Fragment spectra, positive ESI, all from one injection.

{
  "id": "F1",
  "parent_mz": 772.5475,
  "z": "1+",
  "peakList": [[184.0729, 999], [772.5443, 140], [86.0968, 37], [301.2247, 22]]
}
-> Likely the lipid PC 34:3;O (C42H78NO9P, [M+H]+). RT 5.7 min. Collision energy 25.

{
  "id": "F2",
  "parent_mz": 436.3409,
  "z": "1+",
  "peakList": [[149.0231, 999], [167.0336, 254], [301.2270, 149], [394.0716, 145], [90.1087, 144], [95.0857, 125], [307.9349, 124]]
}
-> Peaks explained: 167.0336 C8H7O4+, 149.0231 C8H5O3+, 95.0857 C7H11+. Best ion formula, uncertain: C26H46NO4+. Likely class: Benzene and substituted derivatives. RT 5.7 min. Collision energy 25.
Structure candidates for C26H42O4 [M+NH4]+, most likely first: Dinonyl phthalate, CCCCCCCCCOC(=O)c1ccccc1C(=O)OCCCCCCCCC (0.16); 2-octadecoxycarbonylbenzoic acid, CCCCCCCCCCCCCCCCCCOC(=O)c1ccccc1C(=O)O (0.08); Octyl decyl phthalate, CCCCCCCCCCOC(=O)c1ccccc1C(=O)OCCCCCCCC (0.06); bis(2-ethylheptyl) benzene-1,2-dicarboxylate, CCCCCC(CC)COC(=O)c1ccccc1C(=O)OCC(CC)CCCCC (0.05); not listed (0.65)

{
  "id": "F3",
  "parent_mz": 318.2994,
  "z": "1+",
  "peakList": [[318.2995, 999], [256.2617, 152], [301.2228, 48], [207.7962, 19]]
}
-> Best ion formula, uncertain: C18H40NO3+. This scan alone may not settle the call. RT 5.7 min. Collision energy 25.

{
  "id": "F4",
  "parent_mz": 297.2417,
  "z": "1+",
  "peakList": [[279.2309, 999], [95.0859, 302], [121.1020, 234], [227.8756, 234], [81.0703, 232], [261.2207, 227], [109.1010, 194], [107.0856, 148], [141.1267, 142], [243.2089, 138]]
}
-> Neutral losses: 2 H2O to 261.2207. Composition C18H33O3+; not identified further. This scan alone may not settle the call. RT 5.7 min. Collision energy 25.

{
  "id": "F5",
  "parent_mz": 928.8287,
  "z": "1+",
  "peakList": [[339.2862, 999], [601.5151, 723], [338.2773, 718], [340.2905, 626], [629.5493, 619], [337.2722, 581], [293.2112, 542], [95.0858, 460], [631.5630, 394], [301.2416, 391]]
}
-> Main product ions: 629.5493 C41H73O4+, 293.2112 C18H29O3+, 95.0858 C7H11+. Composition C59H110NO6+; not identified further. RT 5.8 min. Collision energy 25.

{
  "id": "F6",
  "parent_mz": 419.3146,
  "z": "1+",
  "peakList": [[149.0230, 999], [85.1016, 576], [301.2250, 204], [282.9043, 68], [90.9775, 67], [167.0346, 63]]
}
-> Main product ions: 149.0230 C8H5O3+, 85.1016 C6H13+. [M+H]+ of C26H42O4; probably Diisononyl phthalate, CC(C)CCCCCCOC(=O)c1ccccc1C(=O)OCCCCCCC(C)C or a near isomer. Likely class: Benzene and substituted derivatives. RT 5.8 min. Collision energy 25.
Structure candidates for C26H42O4 [M+H]+, most likely first: Diisononyl phthalate, CC(C)CCCCCCOC(=O)c1ccccc1C(=O)OCCCCCCC(C)C (0.39); Bis(3,5,5-trimethylhexyl) phthalate, CC(CCOC(=O)c1ccccc1C(=O)OCCC(C)CC(C)(C)C)CC(C)(C)C (0.04); not listed (0.57)

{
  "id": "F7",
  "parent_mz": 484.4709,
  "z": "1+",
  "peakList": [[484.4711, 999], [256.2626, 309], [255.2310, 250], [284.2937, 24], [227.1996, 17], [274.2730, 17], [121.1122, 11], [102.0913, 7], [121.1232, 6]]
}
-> Best ion formula, uncertain: C30H62NO3+. This scan alone may not settle the call. RT 5.9 min. Collision energy 25.

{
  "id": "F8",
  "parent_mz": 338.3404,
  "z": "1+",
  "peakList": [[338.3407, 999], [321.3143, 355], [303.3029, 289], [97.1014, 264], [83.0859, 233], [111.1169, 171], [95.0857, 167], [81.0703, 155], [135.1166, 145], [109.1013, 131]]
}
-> Neutral losses: NH3 to 321.3143. Main product ions: 111.1169 C8H15+, 97.1014 C7H13+, 83.0859 C6H11+. Composition C22H44NO+; not identified further. Likely class: Fatty Acyls. Possibly formed in the source. RT 5.9 min. Collision energy 25.

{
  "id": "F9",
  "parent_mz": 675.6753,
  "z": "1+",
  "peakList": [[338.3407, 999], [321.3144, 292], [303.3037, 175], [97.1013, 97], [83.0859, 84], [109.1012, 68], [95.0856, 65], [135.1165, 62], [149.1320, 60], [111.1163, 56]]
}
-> Composition C44H87N2O2+; not identified further. RT 5.9 min. Collision energy 25.

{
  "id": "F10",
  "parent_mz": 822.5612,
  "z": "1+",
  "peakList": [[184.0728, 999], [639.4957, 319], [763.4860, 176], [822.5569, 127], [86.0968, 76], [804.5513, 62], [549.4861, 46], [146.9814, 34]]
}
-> Likely the lipid PC 38:6;O (C46H80NO9P, [M+H]+). This scan alone may not settle the call. RT 5.9 min. Collision energy 25.

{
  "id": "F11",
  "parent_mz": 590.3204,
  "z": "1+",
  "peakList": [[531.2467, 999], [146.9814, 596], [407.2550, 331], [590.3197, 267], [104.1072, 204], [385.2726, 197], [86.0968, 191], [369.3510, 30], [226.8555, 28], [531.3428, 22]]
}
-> Peaks explained: 531.2467 C27H41NaO7P+, 146.9814 C2H5NaO4P+, 104.1072 C5H14NO+, 86.0968 C5H12N+. Tentatively the lipid LPC 22:6 (C30H50NO7P, [M+Na]+). RT 6.0 min. Collision energy 25.

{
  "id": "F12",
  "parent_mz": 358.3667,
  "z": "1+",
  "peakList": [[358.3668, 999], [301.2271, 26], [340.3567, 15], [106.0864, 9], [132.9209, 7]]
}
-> Neutral losses: H2O to 340.3567. Fragment formulas: 340.3567 C22H46NO+, 106.0864 C4H12NO2+. Composition C22H48NO2+; not identified further. RT 6.0 min. Collision energy 25.

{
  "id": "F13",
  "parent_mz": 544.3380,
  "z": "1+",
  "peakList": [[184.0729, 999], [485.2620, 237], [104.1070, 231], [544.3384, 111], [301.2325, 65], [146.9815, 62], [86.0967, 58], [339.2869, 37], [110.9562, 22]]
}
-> Assigned ions: 184.0729 C5H15NO4P+, 104.1070 C5H14NO+, 86.0967 C5H12N+. Likely the lipid LPC 20:4 (C28H50NO7P, [M+H]+). RT 6.0 min. Collision energy 25.

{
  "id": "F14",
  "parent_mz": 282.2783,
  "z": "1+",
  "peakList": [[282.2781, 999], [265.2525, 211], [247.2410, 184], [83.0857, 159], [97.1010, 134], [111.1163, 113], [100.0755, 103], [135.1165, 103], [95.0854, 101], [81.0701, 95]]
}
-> Neutral losses: NH3 to 265.2525. Main product ions: 265.2525 C18H33O+, 135.1165 C10H15+, 111.1163 C8H15+, 100.0755 C5H10NO+, 97.1010 C7H13+, 83.0857 C6H11+. Likely formula C18H35NO ([M+H]+, ion C18H36NO+). Likely class: Fatty Acyls. RT 6.0 min. Collision energy 25.

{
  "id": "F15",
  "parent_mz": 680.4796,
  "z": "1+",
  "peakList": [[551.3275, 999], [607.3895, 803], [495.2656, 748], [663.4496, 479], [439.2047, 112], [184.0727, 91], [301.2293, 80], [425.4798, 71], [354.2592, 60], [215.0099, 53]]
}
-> Fragments: 607.3895 C38H56O4P+, 551.3275 C34H48O4P+, 495.2656 C30H40O4P+. [M+NH4]+ of C42H63O4P; probably Tris(2,4-di-tert-butylphenyl)phosphate, CC(C)(C)c1ccc(OP(=O)(Oc2ccc(C(C)(C)C)cc2C(C)(C)C)Oc2ccc(C(C)(C)C)cc2C(C)(C)C)c(C(C)(C)C)c1 or a near isomer. Likely class: Organic phosphoric acids and derivatives. RT 6.0 min. Collision energy 25.
Structure candidates for C42H63O4P [M+NH4]+, most likely first: Tris(2,4-di-tert-butylphenyl)phosphate, CC(C)(C)c1ccc(OP(=O)(Oc2ccc(C(C)(C)C)cc2C(C)(C)C)Oc2ccc(C(C)(C)C)cc2C(C)(C)C)c(C(C)(C)C)c1 (0.35); tris(3,5-ditert-butylphenyl) phosphate, CC(C)(C)c1cc(OP(=O)(Oc2cc(C(C)(C)C)cc(C(C)(C)C)c2)Oc2cc(C(C)(C)C)cc(C(C)(C)C)c2)cc(C(C)(C)C)c1 (0.04); not listed (0.61)

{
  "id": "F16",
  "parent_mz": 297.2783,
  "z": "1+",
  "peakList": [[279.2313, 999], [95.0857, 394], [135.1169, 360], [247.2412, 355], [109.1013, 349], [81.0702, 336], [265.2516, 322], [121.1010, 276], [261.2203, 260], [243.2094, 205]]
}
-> Peaks explained: 135.1169 C10H15+, 109.1013 C8H13+, 95.0857 C7H11+. Composition C19H37O2+; not identified further. RT 6.1 min. Collision energy 25.

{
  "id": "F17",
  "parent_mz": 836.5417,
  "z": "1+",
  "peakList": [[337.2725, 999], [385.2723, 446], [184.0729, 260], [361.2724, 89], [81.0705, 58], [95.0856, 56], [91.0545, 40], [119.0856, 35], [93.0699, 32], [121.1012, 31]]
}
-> Fragments: 385.2723 C18H42O6P+, 184.0729 C5H15NO4P+, 81.0705 C6H9+. Composition C46H79NO10P+; not identified further. RT 6.1 min. Collision energy 25.

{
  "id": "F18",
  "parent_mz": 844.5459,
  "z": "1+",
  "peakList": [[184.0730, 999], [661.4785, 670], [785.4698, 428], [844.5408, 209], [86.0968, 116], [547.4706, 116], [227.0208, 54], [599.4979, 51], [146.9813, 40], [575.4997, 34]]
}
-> Best ion formula, uncertain: C46H80NNaO9P+. Likely class: Glycerophospholipids. This scan alone may not settle the call. RT 6.1 min. Collision energy 25.

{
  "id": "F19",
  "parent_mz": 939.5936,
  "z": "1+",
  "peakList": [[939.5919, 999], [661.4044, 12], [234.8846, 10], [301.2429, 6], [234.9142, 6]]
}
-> Best ion formula, uncertain: C56H84NaO10+. Another ion of the same compound would help confirm this. RT 6.1 min. Collision energy 25.

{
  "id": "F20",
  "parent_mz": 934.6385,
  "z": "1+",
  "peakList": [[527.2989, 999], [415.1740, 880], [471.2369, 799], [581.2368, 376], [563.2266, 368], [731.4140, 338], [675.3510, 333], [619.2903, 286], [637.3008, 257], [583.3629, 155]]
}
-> Peaks explained: 581.2368 C32H37O10+, 527.2989 C31H43O7+, 471.2369 C27H35O7+, 415.1740 C23H27O7+. [M+NH4]+ of C56H84O10; best candidate, uncertain: CC(C)(C)c1cc(CCC(=O)OCC(CO)(COC(=O)CCc2cc(C(C)(C)C)c(O)c(C(C)(C)C)c2)COC(=O)CCc2cc(C(C)(C)C)c(O)c(C(C)(C)C)c2)cc(C(C)(C)C)c1O. RT 6.1 min. Collision energy 25.
Structure candidates for C56H84O10 [M+NH4]+, most likely first: CC(C)(C)c1cc(CCC(=O)OCC(CO)(COC(=O)CCc2cc(C(C)(C)C)c(O)c(C(C)(C)C)c2)COC(=O)CCc2cc(C(C)(C)C)c(O)c(C(C)(C)C)c2)cc(C(C)(C)C)c1O (0.70); not listed (0.30)

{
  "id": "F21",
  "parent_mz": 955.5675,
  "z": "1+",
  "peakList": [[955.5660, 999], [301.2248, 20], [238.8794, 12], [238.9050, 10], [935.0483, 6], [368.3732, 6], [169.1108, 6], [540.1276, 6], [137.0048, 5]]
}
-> Best ion formula, uncertain: C56H84KO10+. Another ion of the same compound would help confirm this. RT 6.1 min. Collision energy 25.

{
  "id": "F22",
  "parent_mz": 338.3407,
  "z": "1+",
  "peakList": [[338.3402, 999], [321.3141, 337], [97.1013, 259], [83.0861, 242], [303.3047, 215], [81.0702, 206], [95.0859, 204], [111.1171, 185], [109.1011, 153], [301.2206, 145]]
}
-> Neutral losses: H2O + NH3 to 303.3047. Low-mass fragments fit 111.1171 C8H15+, 109.1011 C8H13+, 97.1013 C7H13+, 95.0859 C7H11+, 83.0861 C6H11+, 81.0702 C6H9+. RT 6.1 min. Collision energy 25.

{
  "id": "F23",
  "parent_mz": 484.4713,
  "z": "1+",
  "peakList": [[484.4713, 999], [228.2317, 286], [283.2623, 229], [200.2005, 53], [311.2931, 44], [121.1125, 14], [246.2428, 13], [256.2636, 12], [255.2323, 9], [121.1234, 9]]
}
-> Fragments: 256.2636 C16H34NO+, 246.2428 C14H32NO2+, 228.2317 C14H30NO+, 200.2005 C12H26NO+. Best ion formula, uncertain: C30H62NO3+. RT 6.1 min. Collision energy 25.

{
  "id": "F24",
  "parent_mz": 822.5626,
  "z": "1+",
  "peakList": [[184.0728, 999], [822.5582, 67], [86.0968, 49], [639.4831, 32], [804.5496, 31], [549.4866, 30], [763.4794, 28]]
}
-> Main product ions: 184.0728 C5H15NO4P+, 86.0968 C5H12N+. Likely formula C46H80NO9P ([M+H]+, ion C46H81NO9P+). Likely class: Glycerophospholipids. RT 6.1 min. Collision energy 25.

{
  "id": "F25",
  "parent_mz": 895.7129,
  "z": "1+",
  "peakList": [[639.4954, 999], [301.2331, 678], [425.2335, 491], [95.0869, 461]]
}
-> Composition C55H100KO6+; not identified further. Another ion of the same compound would help confirm this. RT 6.1 min. Collision energy 25.

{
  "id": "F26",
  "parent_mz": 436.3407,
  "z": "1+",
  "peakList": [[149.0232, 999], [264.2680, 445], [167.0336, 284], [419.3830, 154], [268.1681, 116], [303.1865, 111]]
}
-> Assigned ions: 264.2680 C18H34N+, 149.0232 C8H5O3+. Best ion formula, uncertain: C26H46NO4+. RT 6.1 min. Collision energy 25.

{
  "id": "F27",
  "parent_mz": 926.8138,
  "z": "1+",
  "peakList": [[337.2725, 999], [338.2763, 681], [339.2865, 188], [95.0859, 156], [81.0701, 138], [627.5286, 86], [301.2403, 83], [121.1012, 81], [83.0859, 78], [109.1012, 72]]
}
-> Fragments: 121.1012 C9H13+, 95.0859 C7H11+, 83.0859 C6H11+, 81.0701 C6H9+. Best ion formula, uncertain: C59H108NO6+. RT 6.1 min. Collision energy 25.

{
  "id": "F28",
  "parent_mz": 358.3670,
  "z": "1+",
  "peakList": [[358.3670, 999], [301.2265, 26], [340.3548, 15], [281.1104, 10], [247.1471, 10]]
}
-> Best ion formula, uncertain: C22H48NO2+. RT 6.1 min. Collision energy 25.

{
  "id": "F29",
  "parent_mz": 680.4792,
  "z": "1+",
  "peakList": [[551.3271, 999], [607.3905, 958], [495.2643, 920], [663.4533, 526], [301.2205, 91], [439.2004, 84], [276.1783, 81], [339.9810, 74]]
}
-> Neutral losses: NH3 to 663.4533. Fragment formulas: 663.4533 C42H64O4P+, 607.3905 C38H56O4P+, 551.3271 C34H48O4P+. [M+NH4]+ of C42H63O4P; probably Tris(2,4-di-tert-butylphenyl)phosphate, CC(C)(C)c1ccc(OP(=O)(Oc2ccc(C(C)(C)C)cc2C(C)(C)C)Oc2ccc(C(C)(C)C)cc2C(C)(C)C)c(C(C)(C)C)c1 or a near isomer. Likely class: Organic phosphoric acids and derivatives. RT 6.2 min. Collision energy 25.
Structure candidates for C42H63O4P [M+NH4]+, most likely first: Tris(2,4-di-tert-butylphenyl)phosphate, CC(C)(C)c1ccc(OP(=O)(Oc2ccc(C(C)(C)C)cc2C(C)(C)C)Oc2ccc(C(C)(C)C)cc2C(C)(C)C)c(C(C)(C)C)c1 (0.36); tris(3,5-ditert-butylphenyl) phosphate, CC(C)(C)c1cc(OP(=O)(Oc2cc(C(C)(C)C)cc(C(C)(C)C)c2)Oc2cc(C(C)(C)C)cc(C(C)(C)C)c2)cc(C(C)(C)C)c1 (0.04); not listed (0.60)

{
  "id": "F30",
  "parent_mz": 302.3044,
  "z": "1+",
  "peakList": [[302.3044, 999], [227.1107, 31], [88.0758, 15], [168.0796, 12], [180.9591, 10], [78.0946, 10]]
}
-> Best ion formula, uncertain: C18H40NO2+. RT 6.2 min. Collision energy 25.

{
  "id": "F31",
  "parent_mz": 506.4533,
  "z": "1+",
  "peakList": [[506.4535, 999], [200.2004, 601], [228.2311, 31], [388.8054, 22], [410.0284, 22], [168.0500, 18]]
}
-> Best ion formula, uncertain: C30H61NNaO3+. Another ion of the same compound would help confirm this. RT 6.2 min. Collision energy 25.

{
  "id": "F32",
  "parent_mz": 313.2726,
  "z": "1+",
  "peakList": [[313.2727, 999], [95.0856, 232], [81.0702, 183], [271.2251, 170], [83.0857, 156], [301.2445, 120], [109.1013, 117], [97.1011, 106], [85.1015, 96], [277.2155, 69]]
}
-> Assigned ions: 95.0856 C7H11+, 81.0702 C6H9+. Tentatively the lipid MG 16:0 (C19H38O4, [M+H-H2O]+). RT 6.2 min. Collision energy 25.

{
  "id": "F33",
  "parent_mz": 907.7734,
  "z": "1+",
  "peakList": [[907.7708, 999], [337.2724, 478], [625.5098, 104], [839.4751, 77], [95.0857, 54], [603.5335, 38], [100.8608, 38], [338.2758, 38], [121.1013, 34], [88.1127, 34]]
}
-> Low-mass fragments fit 121.1013 C9H13+, 95.0857 C7H11+, 88.1127 C5H14N+. The spectrum may be mixed. RT 6.2 min. Collision energy 25.

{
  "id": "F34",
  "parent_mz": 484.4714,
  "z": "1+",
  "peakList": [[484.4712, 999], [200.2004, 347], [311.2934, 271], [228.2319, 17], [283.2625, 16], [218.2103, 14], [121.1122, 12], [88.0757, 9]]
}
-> Best ion formula, uncertain: C30H62NO3+. This scan alone may not settle the call. RT 6.2 min. Collision energy 25.

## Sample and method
Species: Mus musculus
Instrument: Thermo Q Exactive Plus Orbitrap
Genotype: wild type
Time: 3 h NAC
Method: positive mode, reversed phase C18
Material: liver
Treatment: 24 h fasting then N-acetylcysteine
This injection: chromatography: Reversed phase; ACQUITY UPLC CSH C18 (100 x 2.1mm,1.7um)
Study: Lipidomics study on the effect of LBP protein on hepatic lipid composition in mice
